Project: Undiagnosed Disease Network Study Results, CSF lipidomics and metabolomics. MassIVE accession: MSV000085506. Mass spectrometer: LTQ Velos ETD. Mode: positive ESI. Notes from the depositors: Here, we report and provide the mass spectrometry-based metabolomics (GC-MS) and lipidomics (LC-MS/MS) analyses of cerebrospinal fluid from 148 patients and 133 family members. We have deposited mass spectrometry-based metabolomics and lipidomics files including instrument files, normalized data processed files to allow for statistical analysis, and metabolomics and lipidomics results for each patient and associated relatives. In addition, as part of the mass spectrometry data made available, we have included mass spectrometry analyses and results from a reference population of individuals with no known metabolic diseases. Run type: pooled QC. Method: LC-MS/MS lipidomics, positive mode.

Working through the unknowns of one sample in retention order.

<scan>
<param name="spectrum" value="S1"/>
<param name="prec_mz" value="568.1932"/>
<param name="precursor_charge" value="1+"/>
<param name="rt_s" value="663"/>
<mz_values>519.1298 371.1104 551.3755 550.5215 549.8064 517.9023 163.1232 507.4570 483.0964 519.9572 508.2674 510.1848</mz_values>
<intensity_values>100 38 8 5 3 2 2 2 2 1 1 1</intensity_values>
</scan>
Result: Likely siloxane background ion. A better scan would help confirm this. (p = 0.93)

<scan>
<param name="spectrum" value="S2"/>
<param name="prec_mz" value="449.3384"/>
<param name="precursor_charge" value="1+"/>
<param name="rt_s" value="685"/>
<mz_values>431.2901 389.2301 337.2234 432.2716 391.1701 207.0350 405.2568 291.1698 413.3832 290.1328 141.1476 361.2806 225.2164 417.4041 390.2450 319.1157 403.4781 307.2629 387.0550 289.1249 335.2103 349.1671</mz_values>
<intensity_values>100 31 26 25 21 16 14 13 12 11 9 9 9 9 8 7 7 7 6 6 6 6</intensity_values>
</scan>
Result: Best ion formula, uncertain: C26H45N2O4+. A better scan would help confirm this.

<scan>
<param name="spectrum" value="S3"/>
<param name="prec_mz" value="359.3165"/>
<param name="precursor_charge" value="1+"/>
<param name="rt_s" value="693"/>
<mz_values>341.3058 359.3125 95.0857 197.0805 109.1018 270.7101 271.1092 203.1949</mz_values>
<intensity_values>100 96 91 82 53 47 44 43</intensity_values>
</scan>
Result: Tentatively the lipid MG 18:0 (C21H42O4, [M+H]+). (p = 0.63).
Peak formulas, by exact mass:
- 341.3058: C21H41O3+ (H2O lost)
- 109.1018: C8H13+
- 95.0857: C7H11+

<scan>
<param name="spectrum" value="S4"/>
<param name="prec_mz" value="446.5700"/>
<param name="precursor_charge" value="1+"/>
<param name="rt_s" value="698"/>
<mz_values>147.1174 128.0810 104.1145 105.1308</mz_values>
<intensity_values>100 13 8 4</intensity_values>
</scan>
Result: Likely siloxane background ion. A better scan would help confirm this. (p = 0.93)

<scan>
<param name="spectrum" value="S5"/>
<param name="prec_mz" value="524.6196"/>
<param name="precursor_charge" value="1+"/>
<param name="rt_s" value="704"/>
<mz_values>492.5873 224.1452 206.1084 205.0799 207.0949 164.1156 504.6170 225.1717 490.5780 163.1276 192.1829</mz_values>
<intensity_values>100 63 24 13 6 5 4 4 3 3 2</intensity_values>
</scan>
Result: Likely inorganic or metal-containing ion. A better scan would help confirm this. (p = 0.77)

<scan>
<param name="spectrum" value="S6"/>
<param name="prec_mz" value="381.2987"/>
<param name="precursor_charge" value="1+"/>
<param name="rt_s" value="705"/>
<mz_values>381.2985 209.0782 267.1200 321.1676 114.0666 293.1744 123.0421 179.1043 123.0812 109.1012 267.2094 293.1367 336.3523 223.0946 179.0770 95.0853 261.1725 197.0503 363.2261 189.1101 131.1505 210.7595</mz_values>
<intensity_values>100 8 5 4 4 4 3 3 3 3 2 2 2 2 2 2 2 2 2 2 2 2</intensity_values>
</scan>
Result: Composition C21H42NaO4+; not identified further. Another ion of the same compound would help confirm this.

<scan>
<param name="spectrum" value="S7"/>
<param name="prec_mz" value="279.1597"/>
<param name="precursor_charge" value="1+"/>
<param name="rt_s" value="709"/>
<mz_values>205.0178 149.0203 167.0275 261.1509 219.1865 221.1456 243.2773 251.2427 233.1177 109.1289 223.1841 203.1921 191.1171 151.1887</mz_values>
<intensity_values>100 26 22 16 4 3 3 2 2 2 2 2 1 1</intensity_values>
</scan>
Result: Composition C16H23O4+; not identified further. A better scan would help confirm this. Much of the strong signal is not assigned to this ion.

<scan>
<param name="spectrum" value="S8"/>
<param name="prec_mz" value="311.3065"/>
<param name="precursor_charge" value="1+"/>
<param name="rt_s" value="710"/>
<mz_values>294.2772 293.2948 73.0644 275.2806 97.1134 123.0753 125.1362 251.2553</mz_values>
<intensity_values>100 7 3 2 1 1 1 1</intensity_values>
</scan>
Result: Best ion formula, uncertain: C19H39N2O+. A better scan would help confirm this.
